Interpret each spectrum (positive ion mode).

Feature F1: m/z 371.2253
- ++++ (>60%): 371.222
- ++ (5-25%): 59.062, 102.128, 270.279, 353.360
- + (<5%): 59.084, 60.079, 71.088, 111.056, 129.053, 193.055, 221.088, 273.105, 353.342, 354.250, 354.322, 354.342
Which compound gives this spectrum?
By mass alone: 111.056 C5H7N2O+, 102.128 C6H16N+. No formula scored well. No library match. It comes off at 152 s.

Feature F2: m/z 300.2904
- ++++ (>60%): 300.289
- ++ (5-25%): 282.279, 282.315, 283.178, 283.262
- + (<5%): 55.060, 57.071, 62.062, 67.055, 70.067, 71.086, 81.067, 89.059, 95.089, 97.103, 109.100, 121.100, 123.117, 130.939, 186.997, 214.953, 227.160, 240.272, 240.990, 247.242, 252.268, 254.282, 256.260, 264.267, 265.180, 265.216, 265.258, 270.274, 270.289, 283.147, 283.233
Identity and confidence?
Tentatively Palmitoylethanolamide, CCCCCCCCCCCCCCCC(=O)NCCO or a related isomer (C18H37NO2, [M+H]+). It comes off at 139 s.
Chance of each structure for C18H37NO2 [M+H]+: Palmitoylethanolamide, CCCCCCCCCCCCCCCC(=O)NCCO: 0.52 | other: 0.48
Peak formulas, by exact mass: 300.289 C18H38NO2+ precursor | 283.262 C18H35O2+ (loss of NH3) | 282.279 C18H36NO+ (loss of H2O) | 264.267 C18H34N+ (loss of 2 H2O) | 254.282 C17H36N+ (loss of CH2O2) | 252.268 C17H34N+ (loss of CH4O2) | 247.242 C18H31+ (loss of 2 H2O + NH3) | 123.117 C9H15+ | 121.100 C9H13+ | 109.100 C8H13+ | 71.086 C5H11+ | 67.055 C5H7+

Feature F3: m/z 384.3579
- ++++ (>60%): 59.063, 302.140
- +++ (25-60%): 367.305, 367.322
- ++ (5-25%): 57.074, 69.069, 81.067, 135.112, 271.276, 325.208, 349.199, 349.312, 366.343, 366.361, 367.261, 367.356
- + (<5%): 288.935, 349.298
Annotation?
By mass alone: 135.112 C5H15N2O2+, 69.069 C5H9+. No formula scored well. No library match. It comes off at 152 s.

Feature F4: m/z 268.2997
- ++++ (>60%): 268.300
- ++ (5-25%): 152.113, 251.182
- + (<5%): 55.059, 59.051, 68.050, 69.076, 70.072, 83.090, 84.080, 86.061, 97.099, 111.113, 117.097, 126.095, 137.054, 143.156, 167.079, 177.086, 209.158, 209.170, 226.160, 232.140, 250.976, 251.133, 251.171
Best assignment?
Tentative composition C18H38N+. A better scan would help confirm this. It comes off at 139 s.

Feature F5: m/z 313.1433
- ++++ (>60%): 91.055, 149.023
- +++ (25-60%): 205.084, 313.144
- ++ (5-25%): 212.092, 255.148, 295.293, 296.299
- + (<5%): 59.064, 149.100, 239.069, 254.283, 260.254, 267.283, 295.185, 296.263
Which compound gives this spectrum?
[M+H]+ of C19H20O4; probably Benzyl butyl phthalate, CCCCOC(=O)c1ccccc1C(=O)OCc1ccccc1 or a near isomer. Class: Benzene and substituted derivatives. It comes off at 144 s.
Chance of each structure for C19H20O4 [M+H]+: Benzyl butyl phthalate, CCCCOC(=O)c1ccccc1C(=O)OCc1ccccc1: 0.71 | other: 0.29
Peak formulas, by exact mass: 313.144 C19H21O4+ precursor | 205.084 C12H13O3+ | 149.023 C8H5O3+ | 91.055 C7H7+

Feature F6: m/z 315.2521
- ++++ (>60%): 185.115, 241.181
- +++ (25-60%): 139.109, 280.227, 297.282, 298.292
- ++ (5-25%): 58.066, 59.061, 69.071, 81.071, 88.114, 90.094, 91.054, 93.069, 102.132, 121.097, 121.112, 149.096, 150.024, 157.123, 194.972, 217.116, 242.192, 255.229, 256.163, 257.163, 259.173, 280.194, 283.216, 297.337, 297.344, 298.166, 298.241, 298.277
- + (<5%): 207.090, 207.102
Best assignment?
Ion formula C18H35O4+; adduct and structure open. It comes off at 141 s.

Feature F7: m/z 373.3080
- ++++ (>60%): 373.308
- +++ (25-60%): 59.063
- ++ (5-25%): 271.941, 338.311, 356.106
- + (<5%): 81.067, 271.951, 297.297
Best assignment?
Tentative composition C23H42NaO2+. Another ion of the same compound would help confirm this. It comes off at 144 s.

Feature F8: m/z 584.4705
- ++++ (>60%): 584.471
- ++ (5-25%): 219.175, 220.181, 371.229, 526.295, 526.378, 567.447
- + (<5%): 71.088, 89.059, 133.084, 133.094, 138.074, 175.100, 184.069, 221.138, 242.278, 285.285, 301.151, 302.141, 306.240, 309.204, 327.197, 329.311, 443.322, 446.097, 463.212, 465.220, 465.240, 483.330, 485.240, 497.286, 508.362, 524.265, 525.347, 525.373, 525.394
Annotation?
Tentative composition C30H66NO9+. A better scan would help confirm this. It comes off at 148 s.

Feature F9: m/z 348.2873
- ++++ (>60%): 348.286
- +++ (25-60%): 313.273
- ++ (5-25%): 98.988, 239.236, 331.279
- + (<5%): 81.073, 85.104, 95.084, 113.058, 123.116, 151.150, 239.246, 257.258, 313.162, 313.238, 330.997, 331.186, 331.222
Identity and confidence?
Tentatively the lipid NAE 18:1 (C20H39NO2, [M+Na]+). Another ion of the same compound would help confirm this. It comes off at 152 s.
Peak formulas, by exact mass: 348.286 C20H39NNaO2+ precursor | 239.236 C16H31O+ | 123.116 C9H15+ | 113.058 C6H9O2+

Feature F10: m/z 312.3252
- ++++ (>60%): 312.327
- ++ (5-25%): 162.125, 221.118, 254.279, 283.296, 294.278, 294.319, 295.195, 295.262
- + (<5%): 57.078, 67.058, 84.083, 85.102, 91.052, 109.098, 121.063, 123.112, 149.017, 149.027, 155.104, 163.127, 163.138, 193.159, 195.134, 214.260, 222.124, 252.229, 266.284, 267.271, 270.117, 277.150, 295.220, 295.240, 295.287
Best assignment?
Tentative composition C20H42NO+. A better scan would help confirm this. It comes off at 146 s.

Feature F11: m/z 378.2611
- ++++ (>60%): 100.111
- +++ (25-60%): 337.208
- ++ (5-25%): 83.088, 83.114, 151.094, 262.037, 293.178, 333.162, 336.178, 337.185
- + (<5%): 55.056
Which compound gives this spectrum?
Tentative composition C22H36NO4+. A better scan would help confirm this. It comes off at 145 s.

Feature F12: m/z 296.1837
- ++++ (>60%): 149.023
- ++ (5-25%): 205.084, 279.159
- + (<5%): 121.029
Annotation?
Tentatively Dibutyl phthalate, CCCCOC(=O)c1ccccc1C(=O)OCCCC or a related isomer (C16H22O4, [M+NH4]+). Class: Benzene and substituted derivatives. It comes off at 141 s.
Chance of each structure for C16H22O4 [M+NH4]+: Dibutyl phthalate, CCCCOC(=O)c1ccccc1C(=O)OCCCC: 0.53 | Diisobutyl phthalate, CC(C)COC(=O)c1ccccc1C(=O)OCC(C)C: 0.03 | other: 0.44
Peak formulas, by exact mass: 279.159 C16H23O4+ (loss of NH3) | 149.023 C8H5O3+

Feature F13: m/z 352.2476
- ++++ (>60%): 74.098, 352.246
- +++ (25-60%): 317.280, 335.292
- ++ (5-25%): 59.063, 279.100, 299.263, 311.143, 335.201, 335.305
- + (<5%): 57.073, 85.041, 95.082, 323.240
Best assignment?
Tentative composition C20H34NO4+. A better scan would help confirm this. It comes off at 144 s.

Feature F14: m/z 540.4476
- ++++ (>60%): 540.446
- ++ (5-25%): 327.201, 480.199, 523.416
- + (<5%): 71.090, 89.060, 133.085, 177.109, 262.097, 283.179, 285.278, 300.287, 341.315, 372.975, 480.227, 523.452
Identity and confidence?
C28H62NO8+; most likely C28H58O8 as [M+NH4]+. No structure assigned. It comes off at 145 s.
Chance of each structure for C28H58O8 [M+NH4]+: CCCCCCCCCCCCCCOCCOCCOCCOCCOCCOCCOCCO: 0.26 | CCCCCCCCCCCCC(C)OCCOCCOCCOCCOCCOCCOCCO (in silico): 0.06 | other: 0.68
Peak formulas, by exact mass: 540.446 C28H62NO8+ precursor | 523.416 C28H59O8+ (loss of NH3) | 327.201 C14H31O8+

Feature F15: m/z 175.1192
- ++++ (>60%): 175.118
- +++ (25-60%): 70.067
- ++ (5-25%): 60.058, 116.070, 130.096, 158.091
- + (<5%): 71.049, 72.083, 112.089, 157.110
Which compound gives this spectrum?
Ion formula C6H15N4O2+; adduct and structure open. A better scan would help confirm this. It comes off at 141 s.

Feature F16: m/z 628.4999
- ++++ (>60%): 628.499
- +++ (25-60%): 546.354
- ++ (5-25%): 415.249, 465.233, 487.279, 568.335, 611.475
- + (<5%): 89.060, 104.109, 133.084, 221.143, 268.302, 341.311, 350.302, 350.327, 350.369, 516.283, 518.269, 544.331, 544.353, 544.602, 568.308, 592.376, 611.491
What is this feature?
Ion formula C32H70NO10+; adduct and structure open. A better scan would help confirm this. It comes off at 143 s.

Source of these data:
Sample origin: Mus musculus
This injection: time: 16 weeks of age; strain: C57BL/6; material: dorsal root ganglia; treatment: high-fat diet plus streptozotocin
Title: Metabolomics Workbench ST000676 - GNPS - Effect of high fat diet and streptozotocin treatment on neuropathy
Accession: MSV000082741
